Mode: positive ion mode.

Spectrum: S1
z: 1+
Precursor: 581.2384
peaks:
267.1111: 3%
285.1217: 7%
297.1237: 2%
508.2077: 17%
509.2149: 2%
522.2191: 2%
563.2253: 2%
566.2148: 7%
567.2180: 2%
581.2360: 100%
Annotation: Ion C33H33N4O6+, likely [M+H]+ of C33H32N4O6; structure open. Class: Tetrapyrroles and derivatives. Estimated probability 0.74.
Peak assignments: 581.2360 = C33H33N4O6+ (precursor); 566.2148 = C32H30N4O6+•; 563.2253 = C33H31N4O5+ (H2O lost); 509.2149 = C30H29N4O4+ (C3H4O2 lost); 508.2077 = C30H28N4O4+•; 297.1237 = C17H17N2O3+; 285.1217 = C16H17N2O3+; 267.1111 = C16H15N2O2+

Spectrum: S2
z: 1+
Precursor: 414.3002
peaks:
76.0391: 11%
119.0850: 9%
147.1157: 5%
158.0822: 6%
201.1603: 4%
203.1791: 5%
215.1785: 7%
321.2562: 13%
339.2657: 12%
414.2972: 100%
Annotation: Composition C26H40NO3+; not identified further.

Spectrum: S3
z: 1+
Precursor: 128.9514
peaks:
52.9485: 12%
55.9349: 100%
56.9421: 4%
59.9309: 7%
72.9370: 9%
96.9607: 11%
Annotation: Likely inorganic or metal-containing ion. Estimated probability 0.80.

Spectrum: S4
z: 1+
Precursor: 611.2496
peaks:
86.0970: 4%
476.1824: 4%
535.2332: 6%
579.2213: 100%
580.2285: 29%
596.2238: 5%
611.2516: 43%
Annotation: Ion formula probably C34H35N4O7+. Estimated probability 0.55.
Peak assignments: 611.2516 = C34H35N4O7+ (precursor); 580.2285 = C33H32N4O6+•; 579.2213 = C33H31N4O6+ (CH4O lost); 535.2332 = C32H31N4O4+ (C2H4O3 lost); 86.0970 = C5H12N+

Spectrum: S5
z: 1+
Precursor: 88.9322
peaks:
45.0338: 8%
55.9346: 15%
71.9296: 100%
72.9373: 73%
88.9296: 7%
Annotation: Likely inorganic or metal-containing ion. Estimated probability 0.80.

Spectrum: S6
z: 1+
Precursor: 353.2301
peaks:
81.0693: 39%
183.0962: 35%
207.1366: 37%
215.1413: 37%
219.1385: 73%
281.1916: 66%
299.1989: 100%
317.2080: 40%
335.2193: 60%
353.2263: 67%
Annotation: Neutral losses: H2O to 335.2193, 2 H2O to 317.2080, 3 H2O to 299.1989. Low-mass fragments fit 81.0693 C6H9+.

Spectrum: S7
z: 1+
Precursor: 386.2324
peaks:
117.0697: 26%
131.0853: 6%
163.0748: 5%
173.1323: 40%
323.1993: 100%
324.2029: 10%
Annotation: Tentatively CC(C(=O)O)c1ccc(CCCCCc2ccc(C(C)C(=O)O)cc2)cc1 (C23H28O4, [M+NH4]+). Class: Prenol lipids. Estimated probability 0.54.
Structure candidates for C23H28O4 [M+NH4]+, most likely first: CC(C(=O)O)c1ccc(CCCCCc2ccc(C(C)C(=O)O)cc2)cc1 (54%); 2-[4-[7-[4-(carboxymethyl)phenyl]heptyl]phenyl]acetic acid, O=C(O)Cc1ccc(CCCCCCCc2ccc(CC(=O)O)cc2)cc1 (9%); CC(C(=O)O)c1ccc(CC(C)(C)Cc2ccc(C(C)C(=O)O)cc2)cc1 (5%); something else (32%)
Peak assignments: 323.1993 = C22H27O2+ (CH5NO2 lost); 173.1323 = C13H17+; 163.0748 = C10H11O2+; 131.0853 = C10H11+; 117.0697 = C9H9+

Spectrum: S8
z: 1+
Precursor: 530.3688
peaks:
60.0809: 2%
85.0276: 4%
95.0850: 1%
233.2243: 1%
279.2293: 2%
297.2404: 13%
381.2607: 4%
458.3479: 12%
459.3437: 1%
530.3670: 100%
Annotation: Low-mass fragments fit 95.0850 C7H11+, 85.0276 C4H5O2+, 60.0809 C3H10N+. Often a marker: 85.0276 (the acylcarnitine marker); isomers are possible.

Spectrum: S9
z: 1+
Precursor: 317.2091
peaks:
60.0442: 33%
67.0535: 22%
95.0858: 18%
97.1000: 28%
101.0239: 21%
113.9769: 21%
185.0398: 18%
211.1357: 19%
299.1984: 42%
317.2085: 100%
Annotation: Neutral losses: H2O to 299.1984. Low-mass fragments fit 95.0858 C7H11+, 67.0535 C5H7+, 60.0442 C2H6NO+.

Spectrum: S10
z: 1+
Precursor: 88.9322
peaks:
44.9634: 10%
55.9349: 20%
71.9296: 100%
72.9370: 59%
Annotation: Likely inorganic or metal-containing ion. Estimated probability 0.80.

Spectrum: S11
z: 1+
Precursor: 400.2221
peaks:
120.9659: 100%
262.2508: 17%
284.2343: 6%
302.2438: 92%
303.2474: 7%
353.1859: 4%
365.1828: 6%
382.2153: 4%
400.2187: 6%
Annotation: Composition C18H36NNaO5P+; not identified further. Estimated probability 0.99.
Peak assignments: 400.2187 = C18H36NNaO5P+ (precursor); 353.1859 = C17H31NaO4P+ (CH5NO lost); 302.2438 = C18H33NNaO+ (H3PO4 lost); 262.2508 = C16H33NNa+ (C2H3O5P lost)

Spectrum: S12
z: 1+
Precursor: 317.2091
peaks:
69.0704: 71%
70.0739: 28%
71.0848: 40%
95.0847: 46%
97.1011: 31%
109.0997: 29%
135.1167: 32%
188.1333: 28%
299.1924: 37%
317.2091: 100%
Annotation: Ion formula probably C18H30NaO3+. Estimated probability 0.55.
Peak assignments: 317.2091 = C18H30NaO3+ (precursor); 135.1167 = C10H15+ (C8H15NaO3 lost); 97.1011 = C7H13+; 95.0847 = C7H11+; 71.0848 = C5H11+; 69.0704 = C5H9+

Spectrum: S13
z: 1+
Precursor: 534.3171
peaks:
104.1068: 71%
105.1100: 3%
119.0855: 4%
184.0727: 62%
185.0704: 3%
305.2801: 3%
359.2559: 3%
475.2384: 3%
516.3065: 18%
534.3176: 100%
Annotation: Likely the lipid PC 18:2 (C26H48NO8P, [M+H]+). Estimated probability 0.85.
Peak assignments: 534.3176 = C26H49NO8P+ (precursor); 516.3065 = C26H47NO7P+ (H2O lost); 359.2559 = C23H35O3+ (C3H14NO5P lost); 184.0727 = C5H15NO4P+; 119.0855 = C9H11+; 104.1068 = C5H14NO+

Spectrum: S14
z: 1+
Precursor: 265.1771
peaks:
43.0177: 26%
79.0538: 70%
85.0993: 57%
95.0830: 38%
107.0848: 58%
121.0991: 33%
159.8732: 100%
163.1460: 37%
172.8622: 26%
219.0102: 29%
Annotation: Ion formula probably C14H26NaO3+. This spectrum alone may not be enough to confirm it. Estimated probability 0.54.
Peak assignments: 107.0848 = C8H11+ (C6H15NaO3 lost); 79.0538 = C6H7+ (C8H19NaO3 lost); 43.0177 = C2H3O+

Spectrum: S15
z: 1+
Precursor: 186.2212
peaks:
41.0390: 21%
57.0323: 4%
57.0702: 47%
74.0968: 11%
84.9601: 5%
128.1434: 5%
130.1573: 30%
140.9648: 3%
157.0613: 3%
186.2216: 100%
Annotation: Ion formula probably C12H28N+. This spectrum alone may not be enough to confirm it. Estimated probability 0.84.
Peak assignments: 186.2216 = C12H28N+ (precursor); 128.1434 = C8H18N+ (C4H10 lost); 74.0968 = C4H12N+ (C8H16 lost); 57.0702 = C4H9+ (C8H19N lost); 41.0390 = C3H5+ (C9H23N lost)

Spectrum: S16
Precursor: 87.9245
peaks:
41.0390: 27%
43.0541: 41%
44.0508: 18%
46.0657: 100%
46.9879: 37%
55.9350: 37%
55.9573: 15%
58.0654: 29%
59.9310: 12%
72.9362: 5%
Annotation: Not annotated.

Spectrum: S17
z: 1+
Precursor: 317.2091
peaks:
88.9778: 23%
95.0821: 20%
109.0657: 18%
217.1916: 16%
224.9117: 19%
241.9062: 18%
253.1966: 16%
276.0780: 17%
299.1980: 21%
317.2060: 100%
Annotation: Neutral losses: H2O to 299.1980.

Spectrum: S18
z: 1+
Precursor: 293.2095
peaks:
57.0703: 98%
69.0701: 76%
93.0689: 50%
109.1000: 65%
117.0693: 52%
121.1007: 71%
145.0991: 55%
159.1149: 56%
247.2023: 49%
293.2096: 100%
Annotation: Low-mass fragments fit 121.1007 C9H13+, 117.0693 C9H9+, 69.0701 C5H9+, 57.0703 C4H9+.

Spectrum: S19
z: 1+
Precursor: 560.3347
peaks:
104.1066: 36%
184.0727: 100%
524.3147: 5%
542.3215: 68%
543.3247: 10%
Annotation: Likely the lipid LPC 20:4;O (C28H50NO8P, [M+H]+). Estimated probability 0.80.
Peak assignments: 542.3215 = C28H49NO7P+ (H2O lost); 184.0727 = C5H15NO4P+; 104.1066 = C5H14NO+

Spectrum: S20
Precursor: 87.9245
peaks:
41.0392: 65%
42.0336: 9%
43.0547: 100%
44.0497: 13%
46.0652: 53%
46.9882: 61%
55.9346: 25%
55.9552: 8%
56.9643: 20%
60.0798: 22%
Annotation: Unassigned.

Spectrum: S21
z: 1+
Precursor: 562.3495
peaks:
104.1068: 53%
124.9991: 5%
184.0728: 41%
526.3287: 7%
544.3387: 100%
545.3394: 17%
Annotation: Likely the lipid PC 20:2 (C28H52NO8P, [M+H]+). Estimated probability 0.77.
Peak assignments: 544.3387 = C28H51NO7P+ (H2O lost); 526.3287 = C28H49NO6P+ (2 H2O lost); 184.0728 = C5H15NO4P+; 124.9991 = C2H6O4P+; 104.1068 = C5H14NO+

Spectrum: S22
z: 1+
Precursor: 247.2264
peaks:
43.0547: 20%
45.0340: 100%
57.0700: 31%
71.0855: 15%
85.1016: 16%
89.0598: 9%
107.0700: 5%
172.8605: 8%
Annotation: [M+H]+ of C14H30O3; probably 2-(2-decoxyethoxy)ethanol, CCCCCCCCCCOCCOCCO or a near isomer. Estimated probability 0.73.
Structure candidates for C14H30O3 [M+H]+, most likely first: 2-(2-decoxyethoxy)ethanol, CCCCCCCCCCOCCOCCO (73%); something else (27%)
Peak assignments: 107.0700 = C4H11O3+ (C10H20 lost); 85.1016 = C6H13+ (C8H18O3 lost); 71.0855 = C5H11+ (C9H20O3 lost); 57.0700 = C4H9+ (C10H22O3 lost); 45.0340 = C2H5O+; 43.0547 = C3H7+

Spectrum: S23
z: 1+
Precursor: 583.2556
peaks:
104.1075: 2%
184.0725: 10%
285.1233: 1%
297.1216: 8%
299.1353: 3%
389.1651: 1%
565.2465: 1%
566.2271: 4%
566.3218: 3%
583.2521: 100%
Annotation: Neutral losses: NH3 to 566.2271. Candidate ion formulas, none certain: C31H40N2O7P+ (74% of fragment height).

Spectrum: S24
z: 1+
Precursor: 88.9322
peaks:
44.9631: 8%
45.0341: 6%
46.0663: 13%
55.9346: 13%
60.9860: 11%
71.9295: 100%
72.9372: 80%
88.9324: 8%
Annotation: Likely inorganic or metal-containing ion. Estimated probability 0.80.

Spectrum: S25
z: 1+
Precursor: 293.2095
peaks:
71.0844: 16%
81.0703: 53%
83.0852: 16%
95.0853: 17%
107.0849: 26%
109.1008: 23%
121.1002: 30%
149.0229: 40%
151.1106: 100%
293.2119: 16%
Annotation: Low-mass fragments fit 121.1002 C9H13+, 109.1008 C8H13+, 107.0849 C8H11+, 95.0853 C7H11+, 83.0852 C6H11+, 81.0703 C6H9+.

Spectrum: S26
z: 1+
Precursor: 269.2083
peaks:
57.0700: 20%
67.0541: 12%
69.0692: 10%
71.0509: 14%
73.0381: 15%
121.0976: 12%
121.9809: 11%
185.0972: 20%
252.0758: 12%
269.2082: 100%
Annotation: Ion formula probably C14H30NaO3+.

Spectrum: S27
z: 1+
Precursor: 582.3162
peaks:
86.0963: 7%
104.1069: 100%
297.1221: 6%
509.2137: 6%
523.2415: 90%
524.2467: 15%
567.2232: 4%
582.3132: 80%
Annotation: A weak lead: PC 20:3, C28H50NO8P, [M+Na]+. Estimated probability 0.56.
Peak assignments: 582.3132 = C28H50NNaO8P+ (precursor); 523.2415 = C25H41NaO8P+ (C3H9N lost); 297.1221 = C13H23NaO4P+; 104.1069 = C5H14NO+; 86.0963 = C5H12N+

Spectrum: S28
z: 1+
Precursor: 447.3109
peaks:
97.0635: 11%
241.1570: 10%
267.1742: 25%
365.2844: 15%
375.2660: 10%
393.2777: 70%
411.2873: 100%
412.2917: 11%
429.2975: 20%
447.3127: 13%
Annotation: Ion C27H43O5+, likely [M+H]+ of C27H42O5; structure open. Class: Steroids and steroid derivatives. Estimated probability 0.81.
Structure candidates for C27H42O5 [M+H]+, most likely first: 7alpha,12alpha-dihydroxy-3-oxocholest-4-en-27-oic acid, CC(CCCC(C)C1CCC2C3C(O)CC4=CC(=O)CCC4(C)C3CC(O)C12C)C(=O)O (35%); CC(CCC(O)C(C)C(=O)O)C1CCC2C3C(O)CC4=CC(=O)CCC4(C)C3CCC12C (7%); something else (58%)
Peak assignments: 447.3127 = C27H43O5+ (precursor); 429.2975 = C27H41O4+ (H2O lost); 411.2873 = C27H39O3+ (2 H2O lost); 393.2777 = C27H37O2+ (3 H2O lost); 375.2660 = C27H35O+ (H8O4 lost); 365.2844 = C26H37O+ (CH6O4 lost)

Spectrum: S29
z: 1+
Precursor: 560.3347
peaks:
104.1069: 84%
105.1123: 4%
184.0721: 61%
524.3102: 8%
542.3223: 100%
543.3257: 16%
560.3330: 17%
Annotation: Likely the lipid LPC 20:4;O (C28H50NO8P, [M+H]+). Estimated probability 0.80.
Peak assignments: 560.3330 = C28H51NO8P+ (precursor); 542.3223 = C28H49NO7P+ (H2O lost); 524.3102 = C28H47NO6P+ (2 H2O lost); 184.0721 = C5H15NO4P+; 104.1069 = C5H14NO+

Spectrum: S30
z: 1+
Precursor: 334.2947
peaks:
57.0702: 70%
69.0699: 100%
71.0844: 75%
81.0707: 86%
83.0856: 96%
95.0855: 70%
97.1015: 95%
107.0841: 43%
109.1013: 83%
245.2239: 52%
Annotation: Low-mass fragments fit 109.1013 C8H13+, 97.1015 C7H13+, 95.0855 C7H11+, 83.0856 C6H11+, 69.0699 C5H9+, 57.0702 C4H9+. Candidate ion formulas, none certain: C18H40NO4+ (58% of fragment height).

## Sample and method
Sample origin: Homo sapiens
Mass spectrometer: 6545 Q-TOF LC/MS
Title: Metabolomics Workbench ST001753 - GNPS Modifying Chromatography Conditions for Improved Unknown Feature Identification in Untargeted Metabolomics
